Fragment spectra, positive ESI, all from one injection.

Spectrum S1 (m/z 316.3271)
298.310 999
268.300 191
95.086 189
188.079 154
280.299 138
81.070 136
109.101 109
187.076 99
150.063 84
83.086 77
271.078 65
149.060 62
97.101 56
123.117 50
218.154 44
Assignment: Small ions: 109.101 C8H13+, 97.101 C7H13+, 95.086 C7H11+, 83.086 C6H11+, 81.070 C6H9+. RT 590 s.

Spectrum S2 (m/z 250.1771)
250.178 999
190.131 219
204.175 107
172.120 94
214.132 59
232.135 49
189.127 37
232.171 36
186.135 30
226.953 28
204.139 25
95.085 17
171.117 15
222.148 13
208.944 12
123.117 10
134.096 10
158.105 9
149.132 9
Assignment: The ion is C13H25NNaO2+. Another ion of the same compound would help confirm this. RT 593 s.

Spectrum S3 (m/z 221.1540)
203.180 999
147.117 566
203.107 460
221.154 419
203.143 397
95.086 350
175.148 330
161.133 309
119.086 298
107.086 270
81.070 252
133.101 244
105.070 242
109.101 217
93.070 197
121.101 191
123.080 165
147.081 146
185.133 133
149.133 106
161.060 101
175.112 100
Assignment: The ion is C14H21O2+. RT 593 s.
Annotated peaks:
221.154 C14H21O2+ precursor
203.143 C14H19O+ loss of H2O
185.133 C14H17+ loss of 2 H2O
175.148 C13H19+ loss of CH2O2
175.112 C12H15O+ loss of C2H6O
161.133 C12H17+ loss of C2H4O2
149.133 C11H17+ loss of C3H4O2
147.117 C11H15+ loss of C3H6O2
147.081 C10H11O+ loss of C4H10O
133.101 C10H13+ loss of C4H8O2
123.080 C8H11O+ loss of C6H10O
121.101 C9H13+
119.086 C9H11+
109.101 C8H13+
107.086 C8H11+
105.070 C8H9+
95.086 C7H11+
93.070 C7H9+
81.070 C6H9+

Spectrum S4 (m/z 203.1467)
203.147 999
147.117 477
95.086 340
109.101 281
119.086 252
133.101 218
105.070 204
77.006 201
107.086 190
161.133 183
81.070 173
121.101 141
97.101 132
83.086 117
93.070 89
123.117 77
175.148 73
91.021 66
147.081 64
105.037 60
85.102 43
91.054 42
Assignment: The ion is C11H23OS+. A better scan would help confirm this. RT 593 s.
Annotated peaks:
203.147 C11H23OS+ precursor
123.117 C9H15+ loss of C2H8OS
121.101 C9H13+ loss of C2H10OS
109.101 C8H13+ loss of C3H10OS
107.086 C8H11+ loss of C3H12OS
105.037 C4H9OS+ loss of C7H14
97.101 C7H13+
95.086 C7H11+
93.070 C7H9+
91.021 C3H7OS+
85.102 C6H13+
83.086 C6H11+
81.070 C6H9+
77.006 C2H5OS+

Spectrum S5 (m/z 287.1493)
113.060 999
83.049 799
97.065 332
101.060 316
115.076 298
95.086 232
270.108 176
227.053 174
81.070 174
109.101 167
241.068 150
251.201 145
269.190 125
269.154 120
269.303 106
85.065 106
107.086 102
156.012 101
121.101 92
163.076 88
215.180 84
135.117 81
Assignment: Ion C14H23O6+, likely [M+H]+ of C14H22O6; structure open. A better scan would help confirm this. RT 594 s.
Annotated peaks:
135.117 C10H15+
121.101 C9H13+
115.076 C6H11O2+
113.060 C6H9O2+
109.101 C8H13+
107.086 C8H11+
101.060 C5H9O2+
97.065 C6H9O+
95.086 C7H11+
85.065 C5H9O+
83.049 C5H7O+
81.070 C6H9+

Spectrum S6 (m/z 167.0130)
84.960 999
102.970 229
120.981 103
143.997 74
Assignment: Likely inorganic or metal-containing ion. RT 597 s.

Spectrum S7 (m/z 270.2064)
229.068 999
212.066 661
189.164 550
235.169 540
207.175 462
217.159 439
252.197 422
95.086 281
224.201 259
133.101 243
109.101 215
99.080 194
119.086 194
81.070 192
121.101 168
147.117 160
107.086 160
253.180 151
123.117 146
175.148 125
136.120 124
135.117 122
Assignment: The ion is C15H28NO3+. RT 598 s.
Annotated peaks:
253.180 C15H25O3+ loss of NH3
252.197 C15H26NO2+ loss of H2O
235.169 C15H23O2+ loss of H2O + NH3
224.201 C14H26NO+ loss of CH2O2
217.159 C15H21O+ loss of 2 H2O + NH3
207.175 C14H23O+ loss of CH5NO2
189.164 C14H21+ loss of CH7NO3
175.148 C13H19+ loss of C2H9NO3
147.117 C11H15+
135.117 C10H15+
133.101 C10H13+
123.117 C9H15+
121.101 C9H13+
119.086 C9H11+
109.101 C8H13+
107.086 C8H11+
99.080 C6H11O+
95.086 C7H11+
81.070 C6H9+

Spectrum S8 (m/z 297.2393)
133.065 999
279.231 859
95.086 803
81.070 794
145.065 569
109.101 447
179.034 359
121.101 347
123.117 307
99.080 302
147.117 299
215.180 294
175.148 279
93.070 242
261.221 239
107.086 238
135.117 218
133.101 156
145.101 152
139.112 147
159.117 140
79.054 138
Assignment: Small ions: 95.086 C7H11+, 93.070 C7H9+, 81.070 C6H9+, 79.054 C6H7+. RT 598 s.

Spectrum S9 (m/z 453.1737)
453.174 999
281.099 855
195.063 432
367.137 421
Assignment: [M+Na]+ of C20H30O10; best candidate, uncertain: CC1CC(=O)OC(C)CC(=O)OC(C)CC(=O)OC(C)CC(=O)OC(C)CC(=O)O1. Class: Carboxylic acids and derivatives. RT 600 s.
Annotated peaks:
453.174 C20H30NaO10+ precursor
281.099 C12H18NaO6+
195.063 C8H12NaO4+
Possible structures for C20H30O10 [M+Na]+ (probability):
51% CC1CC(=O)OC(C)CC(=O)OC(C)CC(=O)OC(C)CC(=O)OC(C)CC(=O)O1
4% CCC1OC(=O)C(CC)OC(=O)C(CC)OC(=O)C(CC)OC(=O)C(CC)OC1=O
45% other

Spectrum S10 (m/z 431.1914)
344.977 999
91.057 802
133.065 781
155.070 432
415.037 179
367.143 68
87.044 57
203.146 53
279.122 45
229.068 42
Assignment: The ion is C20H31O10+. Another ion of the same compound would help confirm this. Much of the strong signal is not assigned to this ion. RT 601 s.

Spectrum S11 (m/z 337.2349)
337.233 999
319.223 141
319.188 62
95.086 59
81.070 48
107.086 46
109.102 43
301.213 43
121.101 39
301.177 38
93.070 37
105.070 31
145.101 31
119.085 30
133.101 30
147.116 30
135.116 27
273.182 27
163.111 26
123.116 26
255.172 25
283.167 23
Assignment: Ion C18H34NaO4+, likely [M+Na]+ of C18H34O4; structure open. RT 602 s.
Annotated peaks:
337.233 C18H34NaO4+ precursor
319.223 C18H32NaO3+ loss of H2O
163.111 C11H15O+
147.116 C11H15+
145.101 C11H13+
135.116 C10H15+
133.101 C10H13+
123.116 C9H15+
121.101 C9H13+
119.085 C9H11+
109.102 C8H13+
107.086 C8H11+
105.070 C8H9+
95.086 C7H11+
93.070 C7H9+
81.070 C6H9+

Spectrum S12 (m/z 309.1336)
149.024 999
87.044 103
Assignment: Ion C16H21O6+, likely [M+H]+ of C16H20O6; structure open. RT 604 s.
Annotated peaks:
149.024 C8H5O3+
87.044 C4H7O2+

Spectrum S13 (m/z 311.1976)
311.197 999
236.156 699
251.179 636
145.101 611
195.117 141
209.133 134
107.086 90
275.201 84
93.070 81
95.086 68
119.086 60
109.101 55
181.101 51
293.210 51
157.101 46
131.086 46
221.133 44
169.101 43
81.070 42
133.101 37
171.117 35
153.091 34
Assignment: Small ions: 171.117 C13H15+, 157.101 C12H13+, 145.101 C11H13+, 133.101 C10H13+, 131.086 C10H11+, 119.086 C9H11+, 109.101 C8H13+, 107.086 C8H11+, 95.086 C7H11+, 93.070 C7H9+, 81.070 C6H9+. RT 605 s.

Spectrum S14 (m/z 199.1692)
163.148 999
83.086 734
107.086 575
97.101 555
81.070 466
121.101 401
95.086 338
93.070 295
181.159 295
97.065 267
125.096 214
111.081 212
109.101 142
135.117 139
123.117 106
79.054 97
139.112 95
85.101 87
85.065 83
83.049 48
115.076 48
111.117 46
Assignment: [M+H]+ of C12H22O2; best candidate, uncertain: 5-Dodecanolide, CCCCCCCC1CCCC(=O)O1. RT 606 s.
Annotated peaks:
181.159 C12H21O+ loss of H2O
163.148 C12H19+ loss of 2 H2O
139.112 C9H15O+ loss of C3H8O
135.117 C10H15+ loss of C2H8O2
125.096 C8H13O+ loss of C4H10O
123.117 C9H15+ loss of C3H8O2
121.101 C9H13+ loss of C3H10O2
115.076 C6H11O2+ loss of C6H12
111.117 C8H15+ loss of C4H8O2
111.081 C7H11O+ loss of C5H12O
109.101 C8H13+ loss of C4H10O2
107.086 C8H11+ loss of C4H12O2
97.101 C7H13+
97.065 C6H9O+
95.086 C7H11+
93.070 C7H9+
85.101 C6H13+
85.065 C5H9O+
83.086 C6H11+
83.049 C5H7O+
81.070 C6H9+
79.054 C6H7+
Possible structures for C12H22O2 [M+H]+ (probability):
70% 5-Dodecanolide, CCCCCCCC1CCCC(=O)O1
5% gamma-Dodecalactone, CCCCCCCCC1CCC(=O)O1
5% 7-Hexyloxepan-2-one, CCCCCCC1CCCCC(=O)O1
20% other

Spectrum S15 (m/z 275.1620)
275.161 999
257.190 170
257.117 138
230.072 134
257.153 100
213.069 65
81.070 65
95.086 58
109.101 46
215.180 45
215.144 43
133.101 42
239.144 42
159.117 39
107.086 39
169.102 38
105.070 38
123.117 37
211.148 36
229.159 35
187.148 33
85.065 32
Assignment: Best ion formula, uncertain: C15H24NaO3+. Another ion of the same compound would help confirm this. RT 607 s.
Annotated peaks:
275.161 C15H24NaO3+ precursor
215.144 C15H19O+ loss of H5NaO2
187.148 C14H19+ loss of CH5NaO3
169.102 C13H13+
159.117 C12H15+
133.101 C10H13+
123.117 C9H15+
109.101 C8H13+
107.086 C8H11+
105.070 C8H9+
95.086 C7H11+
85.065 C5H9O+
81.070 C6H9+

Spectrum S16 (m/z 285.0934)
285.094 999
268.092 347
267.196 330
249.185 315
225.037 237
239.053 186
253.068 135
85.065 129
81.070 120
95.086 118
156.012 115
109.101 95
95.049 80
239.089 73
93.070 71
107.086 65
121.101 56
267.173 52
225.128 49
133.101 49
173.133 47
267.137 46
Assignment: Likely metal adduct ion. RT 608 s.

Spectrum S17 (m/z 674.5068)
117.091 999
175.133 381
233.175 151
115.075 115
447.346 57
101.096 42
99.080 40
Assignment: Likely PPG (11), CC(O)COC(C)COC(C)COC(C)COC(C)COC(C)COC(C)COC(C)COC(C)COC(C)COC(C)CO (C33H68O12, [M+NH4]+). RT 608 s.
Annotated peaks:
233.175 C12H25O4+
175.133 C9H19O3+
117.091 C6H13O2+
115.075 C6H11O2+
101.096 C6H13O+
99.080 C6H11O+
Possible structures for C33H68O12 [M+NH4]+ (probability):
71% PPG (11), CC(O)COC(C)COC(C)COC(C)COC(C)COC(C)COC(C)COC(C)COC(C)COC(C)COC(C)CO
29% other

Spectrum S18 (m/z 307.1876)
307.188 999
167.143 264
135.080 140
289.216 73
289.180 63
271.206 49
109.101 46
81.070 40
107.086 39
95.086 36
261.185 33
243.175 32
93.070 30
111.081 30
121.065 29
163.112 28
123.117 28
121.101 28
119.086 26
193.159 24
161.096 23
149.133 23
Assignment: Best ion formula, uncertain: C16H28NaO4+. A better scan would help confirm this. RT 610 s.
Annotated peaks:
307.188 C16H28NaO4+ precursor
193.159 C13H21O+
167.143 C11H19O+
163.112 C11H15O+
161.096 C11H13O+
149.133 C11H17+
135.080 C9H11O+
123.117 C9H15+
121.101 C9H13+
121.065 C8H9O+
119.086 C9H11+
111.081 C7H11O+
109.101 C8H13+
107.086 C8H11+
95.086 C7H11+
93.070 C7H9+
81.070 C6H9+

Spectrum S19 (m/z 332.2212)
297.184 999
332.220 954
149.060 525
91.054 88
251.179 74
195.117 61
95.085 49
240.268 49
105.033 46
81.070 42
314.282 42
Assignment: Ranked ion formulas (unconfirmed): C20H30NO3+ (78% of fragment height). If right, neutral C20H29NO3, [M+H]+. If C20H30NO3+: main product ions: 297.184 C20H25O2+, 251.179 C19H23+, 149.060 C9H9O2+, 105.033 C7H5O+, 95.085 C7H11+, 91.054 C7H7+, 81.070 C6H9+. Precursor loses H2O + NH3 to 297.184. RT 611 s.

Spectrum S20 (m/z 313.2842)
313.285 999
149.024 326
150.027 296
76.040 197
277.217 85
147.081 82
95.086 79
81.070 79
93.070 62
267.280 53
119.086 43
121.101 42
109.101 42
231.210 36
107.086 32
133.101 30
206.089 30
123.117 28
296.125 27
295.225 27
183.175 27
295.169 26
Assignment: Ion C18H37N2O2+, likely [M+H]+ of C18H36N2O2; structure open. A better scan would help confirm this. RT 611 s.
Annotated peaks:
313.285 C18H37N2O2+ precursor
267.280 C17H35N2+ loss of CH2O2
231.210 C17H27+ loss of CH10N2O2
183.175 C12H23O+
147.081 C10H11O+
133.101 C10H13+
123.117 C9H15+
121.101 C9H13+
119.086 C9H11+
109.101 C8H13+
107.086 C8H11+
95.086 C7H11+
93.070 C7H9+
81.070 C6H9+
76.040 C2H6NO2+

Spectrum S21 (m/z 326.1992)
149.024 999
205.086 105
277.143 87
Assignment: Ranked ion formulas (unconfirmed): C14H32NO5S+ (50% of fragment height). RT 612 s.

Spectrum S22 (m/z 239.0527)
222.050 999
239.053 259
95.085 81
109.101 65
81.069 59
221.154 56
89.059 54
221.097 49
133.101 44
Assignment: Best ion formula, uncertain: C9H12NaO6+. RT 615 s.
Annotated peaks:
239.053 C9H12NaO6+ precursor
222.050 C9H11NaO5+•
89.059 C4H9O2+
81.069 C6H9+
